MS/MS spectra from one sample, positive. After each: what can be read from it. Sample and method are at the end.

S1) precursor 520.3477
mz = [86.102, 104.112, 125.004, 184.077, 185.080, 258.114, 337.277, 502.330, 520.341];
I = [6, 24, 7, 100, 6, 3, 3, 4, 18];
annotation = ["", "", "", "C12H10NO+", "", "", "", "C26H49NO6P+ (H2O lost)", "precursor"]
Result: Ion C26H51NO7P+, likely [M+H]+ of C26H50NO7P; structure open. Class: Glycerophospholipids. Estimated probability 0.98. RT 387 s.

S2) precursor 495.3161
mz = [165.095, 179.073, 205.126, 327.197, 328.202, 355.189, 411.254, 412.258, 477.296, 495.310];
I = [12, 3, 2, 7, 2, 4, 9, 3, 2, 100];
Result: Formula: undetermined. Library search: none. RT 388 s.

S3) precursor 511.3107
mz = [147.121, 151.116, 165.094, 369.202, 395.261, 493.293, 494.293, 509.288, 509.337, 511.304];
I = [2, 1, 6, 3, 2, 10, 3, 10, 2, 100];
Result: Tentative composition C29H44NaO6+. This scan alone may not settle the call. RT 389 s.

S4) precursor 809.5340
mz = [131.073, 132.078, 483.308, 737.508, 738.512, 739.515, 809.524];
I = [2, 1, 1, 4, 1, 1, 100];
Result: Tentative composition C39H78NaO15+. This ion alone may not settle the call. Estimated probability 0.69. RT 399 s.

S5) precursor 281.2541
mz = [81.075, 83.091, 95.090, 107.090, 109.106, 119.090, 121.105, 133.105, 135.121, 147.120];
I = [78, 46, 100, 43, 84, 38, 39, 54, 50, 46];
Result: Formula: undetermined. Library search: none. RT 408 s.

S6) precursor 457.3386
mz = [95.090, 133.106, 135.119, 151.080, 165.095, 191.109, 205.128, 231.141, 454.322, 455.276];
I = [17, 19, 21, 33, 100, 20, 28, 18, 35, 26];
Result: Tentative composition C29H45O4+. Some main peaks are unassigned, so the spectrum may be mixed. RT 417 s.

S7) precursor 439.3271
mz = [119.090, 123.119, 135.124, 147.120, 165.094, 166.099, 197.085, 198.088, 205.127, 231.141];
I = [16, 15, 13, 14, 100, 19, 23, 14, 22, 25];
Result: Tentative composition C29H43O3+. This ion alone may not settle the call. Some main peaks are unassigned, so the spectrum may be mixed. RT 419 s.

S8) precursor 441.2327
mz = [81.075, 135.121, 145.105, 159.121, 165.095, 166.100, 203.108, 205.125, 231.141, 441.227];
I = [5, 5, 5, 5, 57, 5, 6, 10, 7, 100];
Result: Tentative formulas, best first: C23H37O6S+ (74% of fragment height). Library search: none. RT 420 s.

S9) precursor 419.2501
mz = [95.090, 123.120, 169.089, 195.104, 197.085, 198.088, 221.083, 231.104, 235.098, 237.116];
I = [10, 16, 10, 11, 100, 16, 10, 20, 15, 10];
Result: Tentative formulas, best first: C22H32FN4O3+ (78% of fragment height). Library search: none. RT 420 s.

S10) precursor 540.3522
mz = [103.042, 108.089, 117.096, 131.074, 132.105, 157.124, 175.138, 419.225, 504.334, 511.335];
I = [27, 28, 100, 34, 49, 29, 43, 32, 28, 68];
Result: Losses from the precursor: 2 H2O to 504.334. Low-mass fragments fit 157.124 C9H17O2+. Formula: undetermined. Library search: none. RT 427 s.

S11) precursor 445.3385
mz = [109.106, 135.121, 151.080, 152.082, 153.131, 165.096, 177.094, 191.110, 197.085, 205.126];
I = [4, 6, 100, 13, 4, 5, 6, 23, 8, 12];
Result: Tentative formulas, best first: C25H49O4S+ (64% of fragment height). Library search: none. RT 437 s.

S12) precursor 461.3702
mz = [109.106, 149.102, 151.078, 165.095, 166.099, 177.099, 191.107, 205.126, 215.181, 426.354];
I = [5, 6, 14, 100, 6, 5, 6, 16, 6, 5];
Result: Tentative composition C28H49N2O3+. Some main peaks are unassigned, so the spectrum may be mixed. RT 449 s.

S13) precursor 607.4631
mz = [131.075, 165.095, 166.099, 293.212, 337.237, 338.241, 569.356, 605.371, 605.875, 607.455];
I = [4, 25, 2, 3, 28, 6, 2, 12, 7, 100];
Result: Tentative composition C34H64NaO7+. This scan alone may not settle the call. RT 450 s.

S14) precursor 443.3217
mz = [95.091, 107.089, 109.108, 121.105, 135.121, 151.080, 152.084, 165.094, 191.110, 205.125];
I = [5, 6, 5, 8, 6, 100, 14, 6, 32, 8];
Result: Tentative composition C28H43O4+. This scan alone may not settle the call. Some main peaks are unassigned, so the spectrum may be mixed. RT 472 s.

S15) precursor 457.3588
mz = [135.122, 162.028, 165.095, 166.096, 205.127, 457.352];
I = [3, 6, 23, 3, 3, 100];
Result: Tentative composition C26H49O6+. This scan alone may not settle the call. RT 484 s.

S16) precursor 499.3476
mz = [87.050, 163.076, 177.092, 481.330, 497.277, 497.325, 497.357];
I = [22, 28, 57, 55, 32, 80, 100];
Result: Ion C29H48NaO5+, likely [M+Na]+ of C29H48O5; structure open. RT 488 s.

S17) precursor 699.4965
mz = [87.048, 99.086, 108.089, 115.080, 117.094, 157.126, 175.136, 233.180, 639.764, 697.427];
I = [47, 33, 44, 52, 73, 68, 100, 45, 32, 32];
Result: Formula: undetermined. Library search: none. RT 517 s.

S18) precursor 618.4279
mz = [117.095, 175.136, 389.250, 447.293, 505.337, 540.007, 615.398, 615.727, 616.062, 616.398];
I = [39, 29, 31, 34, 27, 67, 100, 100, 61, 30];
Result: Tentative composition C32H60NO10+. The call may need more than this one scan. Some main peaks are unassigned, so the spectrum may be mixed. RT 532 s.

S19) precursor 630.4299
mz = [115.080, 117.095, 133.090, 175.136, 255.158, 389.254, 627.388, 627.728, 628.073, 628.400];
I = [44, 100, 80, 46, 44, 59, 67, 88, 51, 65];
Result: Reads as siloxane background ion. This scan alone may not settle the call. Estimated probability 0.93. RT 540 s.

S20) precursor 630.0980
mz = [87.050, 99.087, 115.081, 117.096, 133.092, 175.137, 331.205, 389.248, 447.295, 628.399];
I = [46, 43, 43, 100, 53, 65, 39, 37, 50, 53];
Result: Reads as siloxane background ion. This scan alone may not settle the call. Estimated probability 0.93. RT 540 s.

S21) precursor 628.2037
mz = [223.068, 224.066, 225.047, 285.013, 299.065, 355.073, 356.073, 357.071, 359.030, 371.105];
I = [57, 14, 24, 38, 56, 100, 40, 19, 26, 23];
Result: Reads as siloxane background ion. This scan alone may not settle the call. Estimated probability 0.93. RT 544 s.

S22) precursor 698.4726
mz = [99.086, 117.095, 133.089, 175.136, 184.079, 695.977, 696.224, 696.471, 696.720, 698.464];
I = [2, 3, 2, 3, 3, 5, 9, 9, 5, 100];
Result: Formula: undetermined. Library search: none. RT 557 s.

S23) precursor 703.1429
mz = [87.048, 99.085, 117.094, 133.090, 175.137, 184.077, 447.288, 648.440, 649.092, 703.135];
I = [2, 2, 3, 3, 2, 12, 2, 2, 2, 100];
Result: Reads as siloxane background ion. This scan alone may not settle the call. Estimated probability 0.90. RT 570 s.

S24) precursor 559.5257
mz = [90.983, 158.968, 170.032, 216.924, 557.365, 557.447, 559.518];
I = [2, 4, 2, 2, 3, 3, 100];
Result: Reads as inorganic or metal-containing ion. This scan alone may not settle the call. Estimated probability 0.75. RT 694 s.

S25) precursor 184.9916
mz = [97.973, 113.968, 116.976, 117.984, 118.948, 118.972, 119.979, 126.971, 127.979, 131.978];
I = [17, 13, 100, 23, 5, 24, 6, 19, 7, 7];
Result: Reads as inorganic or metal-containing ion. Estimated probability 0.80. RT 743 s.

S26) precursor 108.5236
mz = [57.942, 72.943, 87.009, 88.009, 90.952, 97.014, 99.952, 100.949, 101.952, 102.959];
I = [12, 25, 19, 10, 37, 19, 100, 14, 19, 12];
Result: Reads as inorganic or metal-containing ion. Estimated probability 0.80. RT 743 s.

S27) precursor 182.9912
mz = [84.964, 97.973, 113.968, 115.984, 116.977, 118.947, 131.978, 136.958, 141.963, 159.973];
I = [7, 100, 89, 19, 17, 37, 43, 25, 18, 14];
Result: Reads as inorganic or metal-containing ion. Estimated probability 0.80. RT 750 s.

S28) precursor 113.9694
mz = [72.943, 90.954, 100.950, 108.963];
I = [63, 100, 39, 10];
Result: Reads as inorganic or metal-containing ion. Estimated probability 0.80. RT 751 s.

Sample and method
Source: Mus musculus
Acquired on: impact
Preparation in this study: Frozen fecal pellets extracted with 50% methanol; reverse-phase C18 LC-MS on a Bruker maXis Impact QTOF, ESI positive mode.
Health: healthy
Material: feces
Treatment: uninfected control
Latitude and longitude as deposited: 32.84 N, 117.26 W
Extract: 50% methanol
Infection phase: post
Method: LC-MS C18 positive ESI, maXis Impact
Time: day 3 post-infection
